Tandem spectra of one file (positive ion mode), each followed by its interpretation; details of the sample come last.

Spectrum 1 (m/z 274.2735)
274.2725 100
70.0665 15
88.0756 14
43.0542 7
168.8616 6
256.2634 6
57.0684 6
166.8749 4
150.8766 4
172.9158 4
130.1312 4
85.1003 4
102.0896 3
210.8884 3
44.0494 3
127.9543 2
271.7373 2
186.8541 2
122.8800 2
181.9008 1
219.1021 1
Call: Ion C16H36NO2+, likely [M+H]+ of C16H35NO2; structure open.

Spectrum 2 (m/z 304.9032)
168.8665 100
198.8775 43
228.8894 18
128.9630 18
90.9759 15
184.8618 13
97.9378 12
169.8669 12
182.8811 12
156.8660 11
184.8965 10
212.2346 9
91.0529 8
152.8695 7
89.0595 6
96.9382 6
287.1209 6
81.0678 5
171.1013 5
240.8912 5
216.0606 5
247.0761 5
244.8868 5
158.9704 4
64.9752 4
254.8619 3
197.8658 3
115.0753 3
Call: Reads as inorganic or metal-containing ion. Estimated probability 0.80.

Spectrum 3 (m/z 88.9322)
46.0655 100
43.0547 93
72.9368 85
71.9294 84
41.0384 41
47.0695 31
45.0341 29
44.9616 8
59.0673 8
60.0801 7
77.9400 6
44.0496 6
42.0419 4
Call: Likely iron adduct ion: FeHO2+. Estimated probability 0.97.

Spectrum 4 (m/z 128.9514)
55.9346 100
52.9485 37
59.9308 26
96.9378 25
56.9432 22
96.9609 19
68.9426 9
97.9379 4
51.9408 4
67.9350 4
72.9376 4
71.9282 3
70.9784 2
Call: Reads as inorganic or metal-containing ion. Estimated probability 0.80.

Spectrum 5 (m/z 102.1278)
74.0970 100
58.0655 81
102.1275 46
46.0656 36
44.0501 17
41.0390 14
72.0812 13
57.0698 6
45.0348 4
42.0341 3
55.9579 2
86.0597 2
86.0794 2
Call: [M+H]+ of C6H15N, probably Triethylamine, CCN(CC)CC. Class: Organonitrogen compounds. Estimated probability 0.80.
Structure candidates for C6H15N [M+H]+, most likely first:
Triethylamine, CCN(CC)CC 80%
other 20%
Peak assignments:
102.1275 precursor
74.0970 C4H12N+ loss of C2H4
72.0812 C4H10N+ loss of C2H6
58.0655 C3H8N+ loss of C3H8
57.0698 C4H9+ loss of C2H7N
46.0656 C2H8N+ loss of C4H8
44.0501 C2H6N+ loss of C4H10
41.0390 C3H5+ loss of C3H11N

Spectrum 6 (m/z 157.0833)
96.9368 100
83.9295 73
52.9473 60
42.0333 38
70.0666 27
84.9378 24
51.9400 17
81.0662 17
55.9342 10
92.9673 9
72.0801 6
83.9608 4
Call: Reads as inorganic or metal-containing ion. Estimated probability 0.80.

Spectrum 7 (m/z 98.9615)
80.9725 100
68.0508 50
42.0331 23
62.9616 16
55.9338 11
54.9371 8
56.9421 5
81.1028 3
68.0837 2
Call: Reads as inorganic or metal-containing ion. Estimated probability 0.80.

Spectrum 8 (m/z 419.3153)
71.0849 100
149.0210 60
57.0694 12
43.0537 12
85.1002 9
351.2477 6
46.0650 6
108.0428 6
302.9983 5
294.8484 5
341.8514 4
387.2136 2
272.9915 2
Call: Tentative composition C26H43O4+. This spectrum alone may not be enough to confirm it. Estimated probability 0.74.
Peak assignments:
85.1002 C6H13+
71.0849 C5H11+
57.0694 C4H9+
43.0537 C3H7+

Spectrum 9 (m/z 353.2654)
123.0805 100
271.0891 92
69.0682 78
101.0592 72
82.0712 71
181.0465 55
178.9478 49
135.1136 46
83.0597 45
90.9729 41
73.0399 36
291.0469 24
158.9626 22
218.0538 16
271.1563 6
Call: Fragments with one fitting formula: 123.0805 C8H11O+, 83.0597 C4H7N2+, 73.0399 C2H5N2O+.

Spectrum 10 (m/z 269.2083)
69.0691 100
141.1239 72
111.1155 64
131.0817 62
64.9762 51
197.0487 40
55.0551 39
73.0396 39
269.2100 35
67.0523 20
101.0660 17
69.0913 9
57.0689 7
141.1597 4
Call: Fragments with one fitting formula: 69.0691 C5H9+.

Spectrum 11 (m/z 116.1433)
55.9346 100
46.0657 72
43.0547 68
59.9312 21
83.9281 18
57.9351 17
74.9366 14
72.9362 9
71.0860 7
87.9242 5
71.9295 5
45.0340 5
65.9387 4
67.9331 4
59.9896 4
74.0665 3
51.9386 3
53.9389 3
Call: Ion C7H18N+, likely [M+H]+ of C7H17N; structure open. Some main peaks are unassigned, so the spectrum may be mixed.

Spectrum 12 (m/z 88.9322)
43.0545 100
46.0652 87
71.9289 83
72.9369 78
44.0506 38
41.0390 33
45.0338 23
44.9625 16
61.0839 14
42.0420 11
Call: Likely iron adduct ion: FeHO2+. Estimated probability 0.97.

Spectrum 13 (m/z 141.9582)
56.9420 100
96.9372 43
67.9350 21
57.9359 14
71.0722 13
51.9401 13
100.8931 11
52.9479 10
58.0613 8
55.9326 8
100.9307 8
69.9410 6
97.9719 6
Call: Reads as inorganic or metal-containing ion. Estimated probability 0.80.

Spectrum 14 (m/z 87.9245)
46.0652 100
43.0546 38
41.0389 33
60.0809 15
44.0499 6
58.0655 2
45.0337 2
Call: Unknown.

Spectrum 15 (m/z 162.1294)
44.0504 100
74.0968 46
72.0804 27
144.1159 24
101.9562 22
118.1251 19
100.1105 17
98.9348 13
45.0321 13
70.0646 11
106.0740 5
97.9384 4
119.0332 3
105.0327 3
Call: Fragments with one fitting formula: 72.0804 C4H10N+.

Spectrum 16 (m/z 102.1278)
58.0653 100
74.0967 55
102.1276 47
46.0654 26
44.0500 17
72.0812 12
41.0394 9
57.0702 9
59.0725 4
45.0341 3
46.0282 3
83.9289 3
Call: [M+H]+ of C6H15N, probably Triethylamine, CCN(CC)CC. Estimated probability 0.80.
Structure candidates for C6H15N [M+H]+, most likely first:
Triethylamine, CCN(CC)CC 80%
other 20%
Peak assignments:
102.1276 precursor
74.0967 C4H12N+ loss of C2H4
72.0812 C4H10N+ loss of C2H6
58.0653 C3H8N+ loss of C3H8
57.0702 C4H9+ loss of C2H7N
46.0654 C2H8N+ loss of C4H8
44.0500 C2H6N+ loss of C4H10
41.0394 C3H5+ loss of C3H11N

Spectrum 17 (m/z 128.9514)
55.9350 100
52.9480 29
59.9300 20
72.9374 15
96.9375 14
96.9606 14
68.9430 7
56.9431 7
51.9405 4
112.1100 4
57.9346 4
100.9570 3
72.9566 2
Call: Reads as inorganic or metal-containing ion. Estimated probability 0.80.

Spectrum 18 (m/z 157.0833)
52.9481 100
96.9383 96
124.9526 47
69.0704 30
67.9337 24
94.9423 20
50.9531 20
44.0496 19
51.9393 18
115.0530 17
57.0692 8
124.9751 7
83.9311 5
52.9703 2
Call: Reads as inorganic or metal-containing ion. Estimated probability 0.80.

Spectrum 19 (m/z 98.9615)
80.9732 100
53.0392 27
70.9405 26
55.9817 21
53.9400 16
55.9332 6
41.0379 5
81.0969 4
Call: Reads as inorganic or metal-containing ion. Estimated probability 0.80.

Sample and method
Species: Homo sapiens
Instrument: 6545 Q-TOF LC/MS
Dataset: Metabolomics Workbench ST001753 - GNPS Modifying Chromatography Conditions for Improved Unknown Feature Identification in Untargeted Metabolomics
